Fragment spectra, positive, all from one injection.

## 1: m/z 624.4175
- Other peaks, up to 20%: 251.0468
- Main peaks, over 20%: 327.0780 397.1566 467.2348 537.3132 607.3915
Likely formula C38H55O4P ([M+NH4]+, ion C38H59NO4P+). RT = 12.6 min.
Structure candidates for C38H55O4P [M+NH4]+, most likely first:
CCC(C)(C)c1ccc(OP(=O)(Oc2ccccc2)Oc2ccc(C(C)(C)CC)cc2C(C)(C)CC)c(C(C)(C)CC)c1 (in silico), p=12%
CCC(C)(C)c1ccc(OP(=O)(Oc2ccc(C(C)(C)CC)cc2)Oc2ccc(C(C)(C)CC)cc2C(C)(C)CC)cc1 (in silico), p=3%
not listed, p=85%

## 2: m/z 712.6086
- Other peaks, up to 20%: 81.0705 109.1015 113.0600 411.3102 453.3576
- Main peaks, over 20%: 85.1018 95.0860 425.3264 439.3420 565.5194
Tentative composition C42H82NO7+. RT = 12.2 min

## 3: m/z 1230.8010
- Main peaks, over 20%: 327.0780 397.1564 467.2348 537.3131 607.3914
Tentative composition C76H114NO8P2+. Another ion of the same compound would help confirm this. Some main peaks are unassigned, so the spectrum may be mixed. RT = 12.6 min

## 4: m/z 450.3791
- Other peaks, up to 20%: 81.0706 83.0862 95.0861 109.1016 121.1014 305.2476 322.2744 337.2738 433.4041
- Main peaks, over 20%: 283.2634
Composition C24H52NO6+; not identified further. Some main peaks are unassigned, so the spectrum may be mixed. RT = 11.5 min

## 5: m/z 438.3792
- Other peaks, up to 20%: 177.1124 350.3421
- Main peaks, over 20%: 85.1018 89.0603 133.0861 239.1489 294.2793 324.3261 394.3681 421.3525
Likely formula C23H48O6 ([M+NH4]+, ion C23H52NO6+). Class: Organooxygen compounds. RT = 11.0 min.
Structure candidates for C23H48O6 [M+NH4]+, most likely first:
2-[2-[2-[2-(2-tridecoxyethoxy)ethoxy]ethoxy]ethoxy]ethanol, CCCCCCCCCCCCCOCCOCCOCCOCCOCCO, p=38%
not listed, p=62%

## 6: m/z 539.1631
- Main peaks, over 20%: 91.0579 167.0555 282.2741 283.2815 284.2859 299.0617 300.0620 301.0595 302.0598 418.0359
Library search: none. No confident formula. RT = 12.0 min

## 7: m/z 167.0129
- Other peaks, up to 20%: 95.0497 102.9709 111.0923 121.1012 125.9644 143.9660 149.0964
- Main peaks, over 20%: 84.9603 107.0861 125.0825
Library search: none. No confident formula. RT = 15.0 min

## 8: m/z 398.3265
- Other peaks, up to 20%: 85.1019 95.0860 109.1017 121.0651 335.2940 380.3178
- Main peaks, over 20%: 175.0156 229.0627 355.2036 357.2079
Tentative composition C23H44NO4+. Some main peaks are unassigned, so the spectrum may be mixed. RT = 10.7 min

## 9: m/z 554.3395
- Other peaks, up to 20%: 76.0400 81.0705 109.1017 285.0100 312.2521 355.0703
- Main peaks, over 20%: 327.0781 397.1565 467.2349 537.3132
Tentative composition C33H49NO4P+. RT = 12.4 min.
Structure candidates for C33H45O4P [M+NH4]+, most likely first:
tris[4-(2-methylbutan-2-yl)phenyl] phosphate, CCC(C)(C)c1ccc(OP(=O)(Oc2ccc(C(C)(C)CC)cc2)Oc2ccc(C(C)(C)CC)cc2)cc1, p=46%
tris(4-pentylphenyl) phosphate, CCCCCc1ccc(OP(=O)(Oc2ccc(CCCCC)cc2)Oc2ccc(CCCCC)cc2)cc1, p=5%
not listed, p=49%

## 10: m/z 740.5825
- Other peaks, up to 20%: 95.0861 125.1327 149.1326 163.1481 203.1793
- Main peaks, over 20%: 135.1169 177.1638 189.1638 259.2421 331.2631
Likely formula C46H74O6 ([M+NH4]+, ion C46H78NO6+). RT = 11.8 min.
Structure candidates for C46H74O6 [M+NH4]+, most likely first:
CC(C)C1CCC2C(=CCC3C(C)(C(=O)OCCOCCOCCOC(=O)C4(C)CCCC5(C)C6CCC(C(C)C)CC6=CCC45)CCCC23C)C1 (in silico), p=11%
not listed, p=89%

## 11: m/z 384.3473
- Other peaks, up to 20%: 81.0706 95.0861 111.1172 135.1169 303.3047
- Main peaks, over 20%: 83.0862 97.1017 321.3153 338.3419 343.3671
Composition C23H46NO3+; not identified further. RT = 11.5 min

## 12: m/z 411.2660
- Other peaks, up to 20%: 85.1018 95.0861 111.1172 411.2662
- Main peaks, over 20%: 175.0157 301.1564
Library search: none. Tentative formulas, best first: C23H40O4P+ (77% of fragment height); C28H36NaO+ (86% of fragment height). Small ions: 85.1018 C6H13+. RT = 11.3 min

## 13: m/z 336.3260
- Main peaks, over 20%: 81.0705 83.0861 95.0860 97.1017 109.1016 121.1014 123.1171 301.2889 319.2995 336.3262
Composition C22H42NO+; not identified further. RT = 11.9 min

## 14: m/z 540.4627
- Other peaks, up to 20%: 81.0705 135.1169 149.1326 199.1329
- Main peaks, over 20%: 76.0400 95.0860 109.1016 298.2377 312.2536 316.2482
[M+H]+ of C32H61NO5; a weak lead is CC(C)CCCCCCCCCCCC(=O)OC(CCCCCCCCCC(C)C)CC(=O)NCC(=O)O or something close to it. Class: Carboxylic acids and derivatives. RT = 11.7 min.
Structure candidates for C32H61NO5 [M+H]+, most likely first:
CC(C)CCCCCCCCCCCC(=O)OC(CCCCCCCCCC(C)C)CC(=O)NCC(=O)O, p=36%
2-(8-pentadecanoyloxypentadecanoylamino)acetic acid, CCCCCCCCCCCCCCC(=O)OC(CCCCCCC)CCCCCCC(=O)NCC(=O)O, p=6%
CC(C)CCCCCCCCCCC(=O)OC(CCCCCCCCCCC(C)C)CC(=O)NCC(=O)O, p=4%
not listed, p=54%

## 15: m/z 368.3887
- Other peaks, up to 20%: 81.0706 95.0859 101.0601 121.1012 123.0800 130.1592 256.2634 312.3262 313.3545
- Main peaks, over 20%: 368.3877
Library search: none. Tentative formulas, best first: C24H50NO+ (54% of fragment height). The first would be C24H49NO as [M+H]+. Precursor loses C4H8 to 312.3262. Small ions: 130.1592 C8H20N+, 121.1012 C9H13+, 95.0859 C7H11+, 81.0706 C6H9+. RT = 11.8 min

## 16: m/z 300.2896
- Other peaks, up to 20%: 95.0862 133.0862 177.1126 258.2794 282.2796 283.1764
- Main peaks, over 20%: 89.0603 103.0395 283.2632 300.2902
Composition C18H38NO2+; not identified further. May be an in-source fragment. Some main peaks are unassigned, so the spectrum may be mixed. RT = 11.0 min

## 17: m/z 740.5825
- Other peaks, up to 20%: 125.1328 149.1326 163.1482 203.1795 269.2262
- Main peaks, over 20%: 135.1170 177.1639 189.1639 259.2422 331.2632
Likely formula C46H74O6 ([M+NH4]+, ion C46H78NO6+). RT = 11.1 min.
Structure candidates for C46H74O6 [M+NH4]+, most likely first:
CC(C)C1CCC2C(=CCC3C(C)(C(=O)OCCOCCOCCOC(=O)C4(C)CCCC5(C)C6CCC(C(C)C)CC6=CCC45)CCCC23C)C1 (in silico), p=11%
not listed, p=89%

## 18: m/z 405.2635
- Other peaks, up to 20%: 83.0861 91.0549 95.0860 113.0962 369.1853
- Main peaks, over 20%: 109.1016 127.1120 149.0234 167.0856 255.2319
Likely formula C24H36O5 ([M+H]+, ion C24H37O5+). RT = 11.0 min

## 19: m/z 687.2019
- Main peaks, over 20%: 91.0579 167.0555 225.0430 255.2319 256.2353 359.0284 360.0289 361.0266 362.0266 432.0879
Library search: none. No confident formula. RT = 11.0 min

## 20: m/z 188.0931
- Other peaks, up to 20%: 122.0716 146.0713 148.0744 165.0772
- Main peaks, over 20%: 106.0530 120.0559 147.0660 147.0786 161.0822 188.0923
Composition C9H10N5+; not identified further. RT = 12.3 min

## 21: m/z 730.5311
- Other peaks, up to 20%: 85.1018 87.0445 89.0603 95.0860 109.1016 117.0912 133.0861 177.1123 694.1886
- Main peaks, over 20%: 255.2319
[M+NH4]+ of C36H72O13; a weak lead is CCCCCCCCCCCCCC(=O)OCCOCCOCCOCCOCCOCCOCCOCCOCCOCCOCCO or something close to it. Class: Fatty Acyls. RT = 11.0 min.
Structure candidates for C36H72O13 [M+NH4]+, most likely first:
CCCCCCCCCCCCCC(=O)OCCOCCOCCOCCOCCOCCOCCOCCOCCOCCOCCO, p=61%
not listed, p=39%

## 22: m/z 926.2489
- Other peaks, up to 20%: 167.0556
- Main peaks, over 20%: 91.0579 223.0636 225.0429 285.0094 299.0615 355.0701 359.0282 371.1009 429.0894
Reads as siloxane background ion. RT = 12.5 min

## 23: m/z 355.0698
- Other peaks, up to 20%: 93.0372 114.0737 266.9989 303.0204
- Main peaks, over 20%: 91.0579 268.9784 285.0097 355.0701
Reads as siloxane background ion. RT = 11.2 min

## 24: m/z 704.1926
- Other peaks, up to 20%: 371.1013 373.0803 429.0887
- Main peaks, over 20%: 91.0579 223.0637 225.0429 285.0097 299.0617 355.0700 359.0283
Reads as siloxane background ion. RT = 11.3 min

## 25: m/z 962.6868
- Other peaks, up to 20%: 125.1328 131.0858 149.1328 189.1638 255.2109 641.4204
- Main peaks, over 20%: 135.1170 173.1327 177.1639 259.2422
Tentative composition C62H92NO7+. RT = 12.4 min

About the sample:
Mass spectrometer: Q Exactive
Run type: blank
Dataset: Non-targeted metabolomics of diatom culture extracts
